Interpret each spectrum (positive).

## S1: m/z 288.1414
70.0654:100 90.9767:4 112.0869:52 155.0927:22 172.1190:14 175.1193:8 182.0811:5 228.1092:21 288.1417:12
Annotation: Small ions: 172.1190 C6H14N5O+, 155.0927 C6H11N4O+, 112.0869 C5H10N3+, 70.0654 C4H8N+. Often a marker: 70.0654 (proline immonium); isomers are possible. Eluted at 29 s.

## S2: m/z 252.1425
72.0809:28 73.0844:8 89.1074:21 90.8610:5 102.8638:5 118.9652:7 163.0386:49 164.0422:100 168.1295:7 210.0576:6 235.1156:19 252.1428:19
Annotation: Neutral losses: NH3 to 235.1156. Small ions: 89.1074 C4H13N2+, 72.0809 C4H10N+. Eluted at 48 s.

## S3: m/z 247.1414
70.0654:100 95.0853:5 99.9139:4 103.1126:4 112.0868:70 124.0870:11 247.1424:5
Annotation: Small ions: 124.0870 C6H10N3+, 112.0868 C5H10N3+, 70.0654 C4H8N+. Often a marker: 70.0654 (proline immonium); isomers are possible. Eluted at 57 s.

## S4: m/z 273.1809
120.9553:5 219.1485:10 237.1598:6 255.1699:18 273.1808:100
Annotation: Ion formula probably C13H25N2O4+. Eluted at 147 s.
Chance of each structure for C13H24N2O4 [M+H]+: 0.22 1,3-bis(2-hydroxybutyl)-5,5-dimethylimidazolidine-2,4-dione, CCC(O)CN1C(=O)N(CC(O)CC)C(C)(C)C1=O; 0.05 CCCN=C1NC2C(CC(C(C)(C)O)C(O)C2O)O1; 0.73 not listed
Peaks: 273.1808: C13H25N2O4+ (precursor); 255.1699: C13H23N2O3+ loss of H2O; 237.1598: C13H21N2O2+ loss of 2 H2O; 219.1485: C13H19N2O+ loss of 3 H2O

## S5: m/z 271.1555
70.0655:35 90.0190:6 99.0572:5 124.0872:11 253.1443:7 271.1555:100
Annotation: Neutral losses: H2O to 253.1443. Tentative formulas, best first: C15H19N4O+ (score 0.59, explains 72%). Top candidate: [M+H]+ of C15H18N4O. If C15H19N4O+: fragment formulas: 253.1443 C15H17N4+, 124.0872 C6H10N3+, 70.0655 C4H8N+. Eluted at 185 s.

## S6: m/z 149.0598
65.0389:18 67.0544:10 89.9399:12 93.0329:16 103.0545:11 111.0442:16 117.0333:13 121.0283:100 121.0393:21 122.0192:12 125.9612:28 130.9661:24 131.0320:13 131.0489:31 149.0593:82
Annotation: Likely formula C9H8O2 ([M+H]+, ion C9H9O2+). Eluted at 187 s.
Peaks: 149.0593: C9H9O2+ (precursor); 131.0489: C9H7O+ loss of H2O; 121.0283: C7H5O2+ loss of C2H4; 117.0333: C8H5O+ loss of CH4O; 111.0442: C6H7O2+ loss of C3H2; 103.0545: C8H7+ loss of CH2O2; 93.0329: C6H5O+ loss of C3H4O; 67.0544: C5H7+ loss of C4H2O2; 65.0389: C5H5+ loss of C4H4O2

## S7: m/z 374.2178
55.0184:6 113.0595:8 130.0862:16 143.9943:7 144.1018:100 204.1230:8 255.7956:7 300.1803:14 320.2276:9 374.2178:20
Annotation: Small ions: 144.1018 C7H14NO2+, 130.0862 C6H12NO2+, 113.0595 C6H9O2+, 55.0184 C3H3O+. Tentative formulas, best first: C19H36NO2S2+ (score 0.47, explains 67%); C18H32NO7+ (score 0.29, explains 76%). Eluted at 201 s.

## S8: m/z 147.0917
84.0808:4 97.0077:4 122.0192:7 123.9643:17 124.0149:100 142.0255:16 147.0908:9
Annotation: Ion formula probably C9H11N2+. Another ion of the same compound would help confirm this. Much of the strong signal is not assigned to this ion. Eluted at 221 s.

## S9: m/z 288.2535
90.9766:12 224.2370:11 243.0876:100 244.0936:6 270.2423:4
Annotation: Ion formula probably C16H34NO3+. Much of the strong signal is not assigned to this ion. Eluted at 250 s.

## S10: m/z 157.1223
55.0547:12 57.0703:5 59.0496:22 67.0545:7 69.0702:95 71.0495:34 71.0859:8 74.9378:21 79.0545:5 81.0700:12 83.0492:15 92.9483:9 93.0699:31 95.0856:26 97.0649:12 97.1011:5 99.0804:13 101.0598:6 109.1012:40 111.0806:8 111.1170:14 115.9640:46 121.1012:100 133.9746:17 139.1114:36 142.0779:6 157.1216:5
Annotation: Likely formula C9H16O2 ([M+H]+, ion C9H17O2+). Eluted at 372 s.
Chance of each structure for C9H16O2 [M+H]+: 0.10 Delta-nonalactone, CCCCC1CCCC(=O)O1; 0.08 Allyl hexanoate, C=CCOC(=O)CCCCC; 0.06 Hept-trans-2-en-1-yl acetate, CCCCC=CCOC(C)=O; 0.06 8-ethyloxocan-2-one, CCC1CCCCCC(=O)O1; 0.05 -Nonanolactone, CCCCCC1CCC(=O)O1; 0.65 not listed
Peaks: 157.1216: C9H17O2+ (precursor); 139.1114: C9H15O+ loss of H2O; 121.1012: C9H13+ loss of 2 H2O; 111.1170: C8H15+ loss of CH2O2; 111.0806: C7H11O+ loss of C2H6O; 109.1012: C8H13+ loss of CH4O2; 101.0598: C5H9O2+ loss of C4H8; 99.0804: C6H11O+ loss of C3H6O; 97.1011: C7H13+ loss of C2H4O2; 97.0649: C6H9O+ loss of C3H8O; 95.0856: C7H11+ loss of C2H6O2; 93.0699: C7H9+ loss of C2H8O2; 83.0492: C5H7O+ loss of C4H10O; 81.0700: C6H9+ loss of C3H8O2; 79.0545: C6H7+ loss of C3H10O2; 71.0859: C5H11+ loss of C4H6O2; 71.0495: C4H7O+ loss of C5H10O; 69.0702: C5H9+ loss of C4H8O2; 67.0545: C5H7+ loss of C4H10O2; 59.0496: C3H7O+ loss of C6H10O; 57.0703: C4H9+; 55.0547: C4H7+

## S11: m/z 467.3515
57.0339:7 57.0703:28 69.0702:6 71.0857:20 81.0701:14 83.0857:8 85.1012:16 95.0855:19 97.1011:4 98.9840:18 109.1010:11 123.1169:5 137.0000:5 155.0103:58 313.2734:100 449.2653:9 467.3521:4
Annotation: Small ions: 109.1010 C8H13+, 95.0855 C7H11+, 85.1012 C6H13+, 83.0857 C6H11+, 81.0701 C6H9+, 71.0857 C5H11+, 69.0702 C5H9+, 57.0703 C4H9+, 57.0339 C3H5O+. Eluted at 382 s.

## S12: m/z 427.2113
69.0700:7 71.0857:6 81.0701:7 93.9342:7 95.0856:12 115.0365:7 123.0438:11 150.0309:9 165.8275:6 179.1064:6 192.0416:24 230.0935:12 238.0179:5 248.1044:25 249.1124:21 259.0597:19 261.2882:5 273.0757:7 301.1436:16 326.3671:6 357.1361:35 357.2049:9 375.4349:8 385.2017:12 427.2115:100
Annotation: Ion formula C25H31O6+; adduct and structure open. Eluted at 385 s.
Peaks: 427.2115: C25H31O6+ (precursor); 385.2017: C23H29O5+ loss of C2H2O; 357.2049: C22H29O4+ loss of C3H2O2; 301.1436: C18H21O4+; 273.0757: C15H13O5+; 259.0597: C14H11O5+; 249.1124: C14H17O4+; 248.1044: C14H16O4+•; 230.0935: C14H14O3+•; 192.0416: C10H8O4+•; 179.1064: C11H15O2+; 150.0309: C8H6O3+•; 123.0438: C7H7O2+; 95.0856: C7H11+; 81.0701: C6H9+; 71.0857: C5H11+; 69.0700: C5H9+

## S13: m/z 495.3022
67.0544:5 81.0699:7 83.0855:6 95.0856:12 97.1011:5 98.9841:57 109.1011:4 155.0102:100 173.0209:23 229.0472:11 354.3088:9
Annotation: Small ions: 97.1011 C7H13+, 95.0856 C7H11+, 83.0855 C6H11+, 81.0699 C6H9+, 67.0544 C5H7+. Eluted at 404 s.

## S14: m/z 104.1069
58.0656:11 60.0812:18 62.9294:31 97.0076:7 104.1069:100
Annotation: Ion formula C5H14NO+; adduct and structure open. Possibly formed in the source. Eluted at 418 s.

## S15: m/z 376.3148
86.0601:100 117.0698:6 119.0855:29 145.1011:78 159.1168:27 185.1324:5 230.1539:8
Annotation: Small ions: 159.1168 C12H15+, 145.1011 C11H13+, 119.0855 C9H11+, 117.0698 C9H9+, 86.0601 C4H8NO+. Eluted at 444 s.

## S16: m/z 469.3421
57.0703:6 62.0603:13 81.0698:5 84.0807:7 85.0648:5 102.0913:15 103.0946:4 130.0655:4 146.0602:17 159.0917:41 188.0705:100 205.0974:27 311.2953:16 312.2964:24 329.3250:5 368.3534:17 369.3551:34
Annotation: Likely formula C29H44N2O3 ([M+H]+, ion C29H45N2O3+). Likely class: Carboxylic acids and derivatives. Eluted at 487 s.
Peaks: 311.2953: C20H39O2+; 205.0974: C11H13N2O2+; 188.0705: C11H10NO2+; 159.0917: C10H11N2+; 146.0602: C9H8NO+; 130.0655: C9H8N+; 102.0913: C5H12NO+; 85.0648: C5H9O+; 84.0807: C5H10N+; 81.0698: C6H9+; 62.0603: C2H8NO+; 57.0703: C4H9+

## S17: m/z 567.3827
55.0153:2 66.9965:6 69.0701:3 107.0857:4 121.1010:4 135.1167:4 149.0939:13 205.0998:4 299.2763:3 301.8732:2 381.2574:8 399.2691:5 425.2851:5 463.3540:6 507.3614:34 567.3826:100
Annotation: Neutral losses: C2H4O2 to 507.3614. Small ions: 135.1167 C10H15+, 121.1010 C9H13+, 107.0857 C8H11+, 69.0701 C5H9+. Eluted at 498 s.

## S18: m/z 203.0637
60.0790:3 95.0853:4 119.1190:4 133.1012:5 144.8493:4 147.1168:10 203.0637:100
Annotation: Ion formula probably C11H11N2S+. Eluted at 517 s.

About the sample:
Source given for the study: environmental samples
Mass spectrometer: Q Exactive
Preparation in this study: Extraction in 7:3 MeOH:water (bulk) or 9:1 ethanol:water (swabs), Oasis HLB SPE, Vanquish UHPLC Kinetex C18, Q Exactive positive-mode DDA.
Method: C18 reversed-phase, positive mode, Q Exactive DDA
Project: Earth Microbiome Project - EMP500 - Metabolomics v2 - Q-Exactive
